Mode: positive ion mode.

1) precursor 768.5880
55.054 : 253 <C4H7+> | 57.034 : 222 <C3H5O+> | 57.070 : 632 <C4H9+> | 69.070 : 282 <C5H9+> | 71.073 : 80 | 71.086 : 457 <C5H11+> | 83.085 : 243 <C6H11+> | 85.101 : 239 <C6H13+> | 86.096 : 740 <C5H12N+> | 97.101 : 288 <C7H13+> | 111.116 : 70 <C8H15+> | 143.932 : 53 | 146.982 : 725 <C2H5NaO4P+> | 238.170 : 61 | 271.160 : 61 | 286.905 : 59 | 303.917 : 92 | 563.542 : 293 <C40H69N+•> | 585.524 : 102 | 709.513 : 1000 <C39H75NaO7P+ (C3H9N lost)> | 768.586 : 559 <C42H84NNaO7P+ precursor>.
Annotation?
Tentative composition C42H84NNaO7P+. Likely class: Glycerophospholipids. (p = 0.85). Elutes at 21.8 min.

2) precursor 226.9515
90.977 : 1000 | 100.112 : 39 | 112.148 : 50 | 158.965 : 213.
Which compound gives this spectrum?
Reads as inorganic or metal-containing ion. (p = 0.65). Elutes at 22.5 min.

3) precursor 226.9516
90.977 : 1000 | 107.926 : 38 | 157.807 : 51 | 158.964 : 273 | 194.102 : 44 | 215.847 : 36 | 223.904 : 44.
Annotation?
Reads as inorganic or metal-containing ion. (p = 0.65). Elutes at 22.9 min.

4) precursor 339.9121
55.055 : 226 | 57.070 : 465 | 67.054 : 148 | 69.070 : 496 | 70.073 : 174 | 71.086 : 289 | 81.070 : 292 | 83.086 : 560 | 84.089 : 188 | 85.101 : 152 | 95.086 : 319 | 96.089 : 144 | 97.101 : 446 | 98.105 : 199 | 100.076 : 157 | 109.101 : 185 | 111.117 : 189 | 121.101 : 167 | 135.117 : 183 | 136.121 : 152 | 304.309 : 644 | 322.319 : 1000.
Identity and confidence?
By mass alone: 135.117 C10H15+, 121.101 C9H13+, 111.117 C8H15+, 109.101 C8H13+, 100.076 C5H10NO+, 97.101 C7H13+, 95.086 C7H11+, 85.101 C6H13+, 83.086 C6H11+, 81.070 C6H9+, 71.086 C5H11+, 69.070 C5H9+, 67.054 C5H7+, 57.070 C4H9+, 55.055 C4H7+. Elutes at 23.1 min.

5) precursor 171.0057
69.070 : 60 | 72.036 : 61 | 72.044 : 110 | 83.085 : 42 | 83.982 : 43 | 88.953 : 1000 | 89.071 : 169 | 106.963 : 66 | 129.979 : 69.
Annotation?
No confident match or formula. Elutes at 23.8 min.

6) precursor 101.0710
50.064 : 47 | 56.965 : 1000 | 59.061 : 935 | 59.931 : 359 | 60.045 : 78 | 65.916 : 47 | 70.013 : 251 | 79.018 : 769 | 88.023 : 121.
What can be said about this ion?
Tentative composition C4H9N2O+. The call may need more than this one scan. Some main peaks are unassigned, so the spectrum may be mixed. Elutes at 24.0 min.

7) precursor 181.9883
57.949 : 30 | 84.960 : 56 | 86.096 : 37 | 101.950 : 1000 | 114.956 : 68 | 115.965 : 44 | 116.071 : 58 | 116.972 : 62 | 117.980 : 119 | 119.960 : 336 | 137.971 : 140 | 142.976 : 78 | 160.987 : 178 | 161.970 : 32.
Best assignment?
Reads as inorganic or metal-containing ion. (p = 0.65). Elutes at 24.3 min.

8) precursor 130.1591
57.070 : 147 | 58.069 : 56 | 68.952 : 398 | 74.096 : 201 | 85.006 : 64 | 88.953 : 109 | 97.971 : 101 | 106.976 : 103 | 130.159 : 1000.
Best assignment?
Ion formula C8H20N+; adduct and structure open. Elutes at 24.4 min.

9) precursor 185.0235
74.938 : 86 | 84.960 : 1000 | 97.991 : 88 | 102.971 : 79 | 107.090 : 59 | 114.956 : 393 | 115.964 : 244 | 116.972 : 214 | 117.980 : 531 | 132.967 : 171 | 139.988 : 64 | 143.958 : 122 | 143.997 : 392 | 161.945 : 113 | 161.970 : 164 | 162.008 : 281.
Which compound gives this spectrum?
Reads as inorganic or metal-containing ion. (p = 0.80). Elutes at 26.3 min.

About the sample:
Acquired on: Q Exactive HF
Preparation in this study: Untargeted LC-MS on Q Exactive HF with data-dependent acquisition, reversed-phase and HILIC, positive mode.
Method: reversed-phase LC, positive mode, DDA
Run type: pooled QC
Project: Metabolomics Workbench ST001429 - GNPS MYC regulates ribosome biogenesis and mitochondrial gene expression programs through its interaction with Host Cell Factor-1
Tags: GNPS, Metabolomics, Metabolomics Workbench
